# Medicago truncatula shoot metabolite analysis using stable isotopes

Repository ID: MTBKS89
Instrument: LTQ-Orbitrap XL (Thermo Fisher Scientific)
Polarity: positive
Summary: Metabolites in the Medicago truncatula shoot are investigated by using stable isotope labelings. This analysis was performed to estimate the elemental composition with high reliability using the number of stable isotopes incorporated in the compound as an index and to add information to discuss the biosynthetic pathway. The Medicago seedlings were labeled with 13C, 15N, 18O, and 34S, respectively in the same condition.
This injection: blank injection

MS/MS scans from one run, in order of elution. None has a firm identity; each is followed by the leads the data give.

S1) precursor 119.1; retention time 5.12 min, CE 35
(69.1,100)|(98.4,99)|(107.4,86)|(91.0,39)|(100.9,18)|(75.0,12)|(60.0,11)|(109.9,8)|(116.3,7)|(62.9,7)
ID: Ion formula probably C6H15O2+. This spectrum alone may not be enough to confirm it.

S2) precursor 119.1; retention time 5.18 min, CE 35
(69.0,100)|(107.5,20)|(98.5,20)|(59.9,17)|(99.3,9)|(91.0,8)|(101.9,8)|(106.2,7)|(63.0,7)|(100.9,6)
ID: Ion formula probably C6H15O2+. This spectrum alone may not be enough to confirm it.

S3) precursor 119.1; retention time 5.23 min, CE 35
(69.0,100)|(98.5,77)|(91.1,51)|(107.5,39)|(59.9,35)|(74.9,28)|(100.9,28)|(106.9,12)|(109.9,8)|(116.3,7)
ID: Ion formula probably C6H15O2+. This spectrum alone may not be enough to confirm it.

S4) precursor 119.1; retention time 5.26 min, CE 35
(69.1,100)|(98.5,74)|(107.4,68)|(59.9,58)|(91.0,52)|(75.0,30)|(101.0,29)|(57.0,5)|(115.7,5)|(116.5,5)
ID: Ion formula probably C6H15O2+. This spectrum alone may not be enough to confirm it.

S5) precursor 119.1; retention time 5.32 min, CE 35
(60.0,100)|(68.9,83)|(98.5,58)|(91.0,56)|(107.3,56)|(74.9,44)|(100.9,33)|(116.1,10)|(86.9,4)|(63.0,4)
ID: Ion formula probably C6H15O2+. This spectrum alone may not be enough to confirm it.

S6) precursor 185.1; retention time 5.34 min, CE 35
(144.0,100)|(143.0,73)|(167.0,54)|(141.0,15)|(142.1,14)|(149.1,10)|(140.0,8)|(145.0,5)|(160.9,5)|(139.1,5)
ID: Ion formula probably C8H18NaO3+. This spectrum alone may not be enough to confirm it.

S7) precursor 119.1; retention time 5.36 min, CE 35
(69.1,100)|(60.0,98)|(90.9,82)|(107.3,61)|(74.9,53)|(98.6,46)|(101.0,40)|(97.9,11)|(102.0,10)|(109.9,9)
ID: Ion formula probably C6H15O2+. This spectrum alone may not be enough to confirm it.

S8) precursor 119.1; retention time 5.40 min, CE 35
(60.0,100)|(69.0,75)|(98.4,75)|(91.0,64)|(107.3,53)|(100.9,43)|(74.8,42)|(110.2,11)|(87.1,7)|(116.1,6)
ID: Ion formula probably C6H15O2+. This spectrum alone may not be enough to confirm it.

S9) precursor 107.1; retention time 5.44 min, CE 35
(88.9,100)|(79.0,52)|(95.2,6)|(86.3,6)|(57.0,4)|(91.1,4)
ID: Ion formula probably C4H11O3+. This spectrum alone may not be enough to confirm it.

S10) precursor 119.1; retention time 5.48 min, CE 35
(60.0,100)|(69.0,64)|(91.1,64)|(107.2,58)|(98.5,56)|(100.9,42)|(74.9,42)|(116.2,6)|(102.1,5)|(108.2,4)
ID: Ion formula probably C6H15O2+. This spectrum alone may not be enough to confirm it.

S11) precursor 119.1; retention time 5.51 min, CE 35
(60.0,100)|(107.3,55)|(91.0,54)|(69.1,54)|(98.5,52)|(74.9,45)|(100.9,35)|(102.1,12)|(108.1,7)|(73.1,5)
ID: Ion formula probably C6H15O2+. This spectrum alone may not be enough to confirm it.

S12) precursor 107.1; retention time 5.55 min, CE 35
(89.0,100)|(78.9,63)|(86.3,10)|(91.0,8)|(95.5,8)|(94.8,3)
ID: Ion formula probably C4H11O3+. This spectrum alone may not be enough to confirm it.

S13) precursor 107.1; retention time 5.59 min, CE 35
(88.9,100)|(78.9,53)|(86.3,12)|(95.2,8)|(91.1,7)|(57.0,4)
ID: Ion formula probably C4H11O3+. This spectrum alone may not be enough to confirm it.

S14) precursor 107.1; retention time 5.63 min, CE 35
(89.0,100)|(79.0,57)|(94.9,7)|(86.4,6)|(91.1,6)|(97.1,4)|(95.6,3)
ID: Ion formula probably C4H11O3+. This spectrum alone may not be enough to confirm it.

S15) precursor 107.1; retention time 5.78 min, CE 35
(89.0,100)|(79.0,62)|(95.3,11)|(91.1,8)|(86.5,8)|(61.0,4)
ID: Ion formula probably C4H11O3+. This spectrum alone may not be enough to confirm it.

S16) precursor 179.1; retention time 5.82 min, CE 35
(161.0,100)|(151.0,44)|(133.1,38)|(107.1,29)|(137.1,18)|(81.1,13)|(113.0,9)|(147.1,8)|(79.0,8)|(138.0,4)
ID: Ion formula probably C10H11O3+. This spectrum alone may not be enough to confirm it.

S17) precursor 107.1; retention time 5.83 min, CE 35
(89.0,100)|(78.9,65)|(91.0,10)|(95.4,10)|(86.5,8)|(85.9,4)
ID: Ion formula probably C4H11O3+. This spectrum alone may not be enough to confirm it.

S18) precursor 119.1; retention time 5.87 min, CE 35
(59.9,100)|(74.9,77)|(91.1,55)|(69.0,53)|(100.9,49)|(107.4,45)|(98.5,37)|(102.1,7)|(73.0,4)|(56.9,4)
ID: Ion formula probably C6H15O2+. This spectrum alone may not be enough to confirm it.

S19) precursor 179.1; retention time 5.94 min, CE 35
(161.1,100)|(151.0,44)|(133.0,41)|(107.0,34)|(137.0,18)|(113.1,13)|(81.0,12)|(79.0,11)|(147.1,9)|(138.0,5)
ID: Ion formula probably C10H11O3+. This spectrum alone may not be enough to confirm it.

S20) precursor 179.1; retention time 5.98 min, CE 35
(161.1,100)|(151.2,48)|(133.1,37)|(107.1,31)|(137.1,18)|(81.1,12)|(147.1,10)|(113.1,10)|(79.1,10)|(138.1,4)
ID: Ion formula probably C10H11O3+. This spectrum alone may not be enough to confirm it.

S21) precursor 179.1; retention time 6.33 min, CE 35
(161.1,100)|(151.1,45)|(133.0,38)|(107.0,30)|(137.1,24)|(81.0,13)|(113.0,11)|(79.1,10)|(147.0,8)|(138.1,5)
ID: Ion formula probably C10H11O3+. This spectrum alone may not be enough to confirm it.

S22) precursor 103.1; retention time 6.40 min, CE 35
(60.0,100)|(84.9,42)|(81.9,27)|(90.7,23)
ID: Ion formula probably C3H7N2O2+. This spectrum alone may not be enough to confirm it.

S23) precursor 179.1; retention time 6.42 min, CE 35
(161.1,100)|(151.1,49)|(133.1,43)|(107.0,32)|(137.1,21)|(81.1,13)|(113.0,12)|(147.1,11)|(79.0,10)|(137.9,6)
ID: Ion formula probably C10H11O3+. This spectrum alone may not be enough to confirm it.

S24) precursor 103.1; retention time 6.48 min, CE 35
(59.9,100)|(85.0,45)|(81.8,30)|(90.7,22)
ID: Ion formula probably C3H7N2O2+. This spectrum alone may not be enough to confirm it.

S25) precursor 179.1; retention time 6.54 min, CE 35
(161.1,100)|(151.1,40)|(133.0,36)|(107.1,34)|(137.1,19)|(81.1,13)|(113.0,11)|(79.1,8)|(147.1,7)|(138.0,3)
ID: Ion formula probably C10H11O3+. This spectrum alone may not be enough to confirm it.

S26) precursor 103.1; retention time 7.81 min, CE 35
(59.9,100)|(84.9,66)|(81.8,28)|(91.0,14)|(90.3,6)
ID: Ion formula probably C3H7N2O2+. This spectrum alone may not be enough to confirm it.

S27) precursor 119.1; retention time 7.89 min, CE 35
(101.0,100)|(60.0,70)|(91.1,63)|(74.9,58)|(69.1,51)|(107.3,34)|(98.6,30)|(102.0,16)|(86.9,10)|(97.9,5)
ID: Ion formula probably C6H15O2+. This spectrum alone may not be enough to confirm it.

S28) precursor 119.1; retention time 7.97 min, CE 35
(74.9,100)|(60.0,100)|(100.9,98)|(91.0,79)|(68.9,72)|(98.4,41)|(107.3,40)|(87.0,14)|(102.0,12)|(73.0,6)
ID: Ion formula probably C6H15O2+. This spectrum alone may not be enough to confirm it.

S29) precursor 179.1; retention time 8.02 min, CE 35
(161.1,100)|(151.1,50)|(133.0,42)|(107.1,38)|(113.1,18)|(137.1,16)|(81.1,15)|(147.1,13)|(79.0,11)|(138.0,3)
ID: Ion formula probably C10H11O3+. This spectrum alone may not be enough to confirm it.

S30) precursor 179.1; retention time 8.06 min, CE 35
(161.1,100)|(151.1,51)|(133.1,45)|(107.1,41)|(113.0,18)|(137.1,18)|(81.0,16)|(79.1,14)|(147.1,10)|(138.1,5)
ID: Ion formula probably C10H11O3+. This spectrum alone may not be enough to confirm it.

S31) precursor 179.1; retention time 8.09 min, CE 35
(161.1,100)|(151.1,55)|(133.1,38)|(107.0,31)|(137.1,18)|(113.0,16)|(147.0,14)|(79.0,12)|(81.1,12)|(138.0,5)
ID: Ion formula probably C10H11O3+. This spectrum alone may not be enough to confirm it.

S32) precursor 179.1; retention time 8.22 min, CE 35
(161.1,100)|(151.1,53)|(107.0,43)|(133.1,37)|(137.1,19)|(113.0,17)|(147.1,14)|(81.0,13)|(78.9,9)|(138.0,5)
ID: Ion formula probably C10H11O3+. This spectrum alone may not be enough to confirm it.

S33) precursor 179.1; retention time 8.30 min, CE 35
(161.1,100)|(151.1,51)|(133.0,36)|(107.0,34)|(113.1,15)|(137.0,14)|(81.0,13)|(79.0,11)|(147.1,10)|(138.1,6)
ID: Ion formula probably C10H11O3+. This spectrum alone may not be enough to confirm it.

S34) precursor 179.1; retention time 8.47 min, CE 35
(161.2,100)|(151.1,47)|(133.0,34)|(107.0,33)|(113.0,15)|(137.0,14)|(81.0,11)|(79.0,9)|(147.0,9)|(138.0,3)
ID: Ion formula probably C10H11O3+. This spectrum alone may not be enough to confirm it.
